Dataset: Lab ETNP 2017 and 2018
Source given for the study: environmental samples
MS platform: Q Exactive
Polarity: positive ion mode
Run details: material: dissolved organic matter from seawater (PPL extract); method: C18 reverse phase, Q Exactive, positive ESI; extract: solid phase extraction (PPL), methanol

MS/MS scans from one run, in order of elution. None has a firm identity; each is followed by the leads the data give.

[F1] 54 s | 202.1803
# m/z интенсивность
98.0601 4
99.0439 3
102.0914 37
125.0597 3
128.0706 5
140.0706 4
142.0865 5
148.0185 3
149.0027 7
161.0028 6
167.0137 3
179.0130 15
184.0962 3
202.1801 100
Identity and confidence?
Main product ions: 102.0914 C5H12NO+, 99.0439 C5H7O2+, 98.0601 C5H8NO+. Ion C11H24NO2+, likely [M+H]+ of C11H23NO2; structure open. Estimated probability 0.76.

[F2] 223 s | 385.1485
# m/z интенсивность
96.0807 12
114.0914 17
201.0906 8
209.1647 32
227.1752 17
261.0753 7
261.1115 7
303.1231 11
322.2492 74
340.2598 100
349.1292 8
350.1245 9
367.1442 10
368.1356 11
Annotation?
Probably not a sample metabolite as such: calcium adduct ion, CaC12H29N2O9+. Estimated probability 0.50.

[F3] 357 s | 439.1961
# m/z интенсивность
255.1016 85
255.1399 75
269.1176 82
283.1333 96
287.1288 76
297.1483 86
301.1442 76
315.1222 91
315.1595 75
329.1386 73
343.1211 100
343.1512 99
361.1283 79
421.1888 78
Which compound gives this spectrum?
Composition C22H31O9+; not identified further. Another ion of the same compound would help confirm this. Estimated probability 0.93.

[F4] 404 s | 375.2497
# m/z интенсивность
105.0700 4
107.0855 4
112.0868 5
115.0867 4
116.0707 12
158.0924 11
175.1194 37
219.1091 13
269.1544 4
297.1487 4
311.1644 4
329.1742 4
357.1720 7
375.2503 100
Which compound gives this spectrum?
Ion formula probably C18H35N2O6+. This scan alone may not settle the call. Estimated probability 0.89.

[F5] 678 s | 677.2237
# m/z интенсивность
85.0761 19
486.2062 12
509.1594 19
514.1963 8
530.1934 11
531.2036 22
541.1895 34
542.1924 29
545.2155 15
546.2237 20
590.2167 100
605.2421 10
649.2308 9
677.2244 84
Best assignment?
Low-mass fragments fit 85.0761 C4H9N2+. Formula candidates: C23H38N6NaO16+ (90% of fragment height).

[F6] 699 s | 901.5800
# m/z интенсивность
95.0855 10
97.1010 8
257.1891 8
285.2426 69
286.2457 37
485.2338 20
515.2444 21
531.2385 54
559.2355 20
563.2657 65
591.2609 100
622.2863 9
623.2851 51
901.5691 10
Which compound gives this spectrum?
Peaks explained: 623.2851 C36H39N4O6+, 591.2609 C35H35N4O5+, 563.2657 C34H35N4O4+, 531.2385 C33H31N4O3+, 285.2426 C17H33O3+, 95.0855 C7H11+. Ion C56H77N4O6+, likely [M+H]+ of C56H76N4O6; structure open. Class: Tetrapyrroles and derivatives. Estimated probability 0.89.

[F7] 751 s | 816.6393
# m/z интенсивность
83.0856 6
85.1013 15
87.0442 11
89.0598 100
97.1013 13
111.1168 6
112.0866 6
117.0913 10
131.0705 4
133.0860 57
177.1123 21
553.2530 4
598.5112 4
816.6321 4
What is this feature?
Peaks explained: 177.1123 C8H17O4+, 133.0860 C6H13O3+, 89.0598 C4H9O2+. Tentatively CCCCCCCCCCCCCCCCCCOCCOCCOCCOCCOCCOCCOCCOCCOCCOCCOCCOCCO or a related isomer (C42H86O13, [M+NH4]+). Class: Organooxygen compounds. Estimated probability 0.52.
Possible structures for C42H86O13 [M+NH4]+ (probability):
- CCCCCCCCCCCCCCCCCCOCCOCCOCCOCCOCCOCCOCCOCCOCCOCCOCCOCCO 0.40
- CCCCCCCCC(CCCCCCCC)COCCOCCOCCOCCOCCOCCOCCOCCOCCOCCOCCOCCO 0.03
- something else 0.57
